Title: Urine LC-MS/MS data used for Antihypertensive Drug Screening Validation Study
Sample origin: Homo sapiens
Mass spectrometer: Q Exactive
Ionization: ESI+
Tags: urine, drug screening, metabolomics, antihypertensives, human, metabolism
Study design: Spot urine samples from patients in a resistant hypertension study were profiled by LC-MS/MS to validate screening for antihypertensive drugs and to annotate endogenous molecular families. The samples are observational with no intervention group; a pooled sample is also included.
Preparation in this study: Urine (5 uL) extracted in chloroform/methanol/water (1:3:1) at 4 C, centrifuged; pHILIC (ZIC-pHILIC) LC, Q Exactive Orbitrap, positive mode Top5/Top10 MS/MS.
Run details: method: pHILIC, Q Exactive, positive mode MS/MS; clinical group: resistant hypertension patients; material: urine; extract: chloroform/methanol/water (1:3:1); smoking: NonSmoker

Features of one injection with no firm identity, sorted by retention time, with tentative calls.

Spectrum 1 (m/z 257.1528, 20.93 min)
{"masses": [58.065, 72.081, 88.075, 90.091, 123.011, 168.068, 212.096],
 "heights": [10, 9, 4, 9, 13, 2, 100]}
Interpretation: By mass alone: 90.091 C4H12NO+, 72.081 C4H10N+, 58.065 C3H8N+.

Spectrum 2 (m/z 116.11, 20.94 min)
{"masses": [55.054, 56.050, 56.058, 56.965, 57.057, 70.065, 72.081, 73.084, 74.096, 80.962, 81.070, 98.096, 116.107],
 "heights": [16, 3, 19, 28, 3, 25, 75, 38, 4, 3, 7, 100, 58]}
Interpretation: No annotation.

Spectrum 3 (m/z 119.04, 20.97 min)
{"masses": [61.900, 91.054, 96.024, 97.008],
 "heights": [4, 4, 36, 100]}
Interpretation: Probably not a sample metabolite as such: aluminium adduct ion, AlC2H8N2O2+. A better scan would help confirm this.

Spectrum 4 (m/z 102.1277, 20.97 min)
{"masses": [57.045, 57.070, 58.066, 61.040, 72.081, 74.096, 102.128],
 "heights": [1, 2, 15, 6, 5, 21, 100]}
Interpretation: By mass alone: 74.096 C4H12N+, 72.081 C4H10N+, 58.066 C3H8N+, 57.070 C4H9+.

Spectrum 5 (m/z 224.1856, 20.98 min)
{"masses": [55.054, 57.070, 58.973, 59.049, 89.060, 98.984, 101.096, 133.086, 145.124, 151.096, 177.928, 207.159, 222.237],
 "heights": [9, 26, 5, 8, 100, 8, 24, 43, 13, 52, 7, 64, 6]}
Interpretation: By mass alone: 151.096 C6H15O4+.

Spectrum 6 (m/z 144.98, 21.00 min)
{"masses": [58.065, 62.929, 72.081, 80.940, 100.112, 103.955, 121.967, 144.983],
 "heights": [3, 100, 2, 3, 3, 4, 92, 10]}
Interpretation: Reads as inorganic or metal-containing ion.

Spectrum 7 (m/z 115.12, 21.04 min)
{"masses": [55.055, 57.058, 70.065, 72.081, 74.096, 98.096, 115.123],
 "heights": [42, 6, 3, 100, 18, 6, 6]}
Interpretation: No confident match or formula.

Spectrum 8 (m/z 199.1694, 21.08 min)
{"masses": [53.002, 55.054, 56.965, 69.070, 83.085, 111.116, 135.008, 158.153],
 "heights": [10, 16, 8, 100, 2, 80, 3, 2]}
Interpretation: By mass alone: 111.116 C8H15+, 69.070 C5H9+, 55.054 C4H7+.

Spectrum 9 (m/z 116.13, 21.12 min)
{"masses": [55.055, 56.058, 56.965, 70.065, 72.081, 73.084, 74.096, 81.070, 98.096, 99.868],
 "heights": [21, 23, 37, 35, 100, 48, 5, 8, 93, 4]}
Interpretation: By mass alone: 74.096 C4H12N+, 72.081 C4H10N+.

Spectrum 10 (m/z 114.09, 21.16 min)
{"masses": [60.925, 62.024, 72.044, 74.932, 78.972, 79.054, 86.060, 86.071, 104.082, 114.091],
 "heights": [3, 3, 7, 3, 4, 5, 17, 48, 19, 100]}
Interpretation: By mass alone: 86.071 C3H8N3+, 86.060 C4H8NO+, 72.044 C3H6NO+.

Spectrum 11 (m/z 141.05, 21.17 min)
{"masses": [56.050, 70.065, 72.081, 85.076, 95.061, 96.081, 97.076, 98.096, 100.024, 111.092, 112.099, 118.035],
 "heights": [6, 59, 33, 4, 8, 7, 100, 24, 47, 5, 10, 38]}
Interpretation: By mass alone: 95.061 C5H7N2+, 56.050 C3H6N+.

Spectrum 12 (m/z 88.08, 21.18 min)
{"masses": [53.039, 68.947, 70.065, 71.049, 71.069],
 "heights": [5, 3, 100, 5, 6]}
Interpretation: No annotation.

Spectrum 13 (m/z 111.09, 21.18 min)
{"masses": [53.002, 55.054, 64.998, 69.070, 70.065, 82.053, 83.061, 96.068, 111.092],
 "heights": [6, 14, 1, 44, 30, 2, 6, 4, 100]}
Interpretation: By mass alone: 70.065 C4H8N+, 69.070 C5H9+, 55.054 C4H7+.

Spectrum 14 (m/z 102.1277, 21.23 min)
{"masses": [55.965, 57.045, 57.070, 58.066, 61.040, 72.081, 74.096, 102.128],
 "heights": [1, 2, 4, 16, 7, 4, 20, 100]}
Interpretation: By mass alone: 74.096 C4H12N+, 72.081 C4H10N+, 58.066 C3H8N+, 57.070 C4H9+.

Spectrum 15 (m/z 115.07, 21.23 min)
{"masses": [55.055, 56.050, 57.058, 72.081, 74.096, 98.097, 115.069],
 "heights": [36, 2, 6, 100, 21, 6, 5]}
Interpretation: Not annotated.

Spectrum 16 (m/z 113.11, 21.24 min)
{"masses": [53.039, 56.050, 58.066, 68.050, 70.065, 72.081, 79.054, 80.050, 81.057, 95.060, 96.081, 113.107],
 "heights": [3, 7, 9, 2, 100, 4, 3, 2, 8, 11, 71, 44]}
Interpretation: Unassigned.
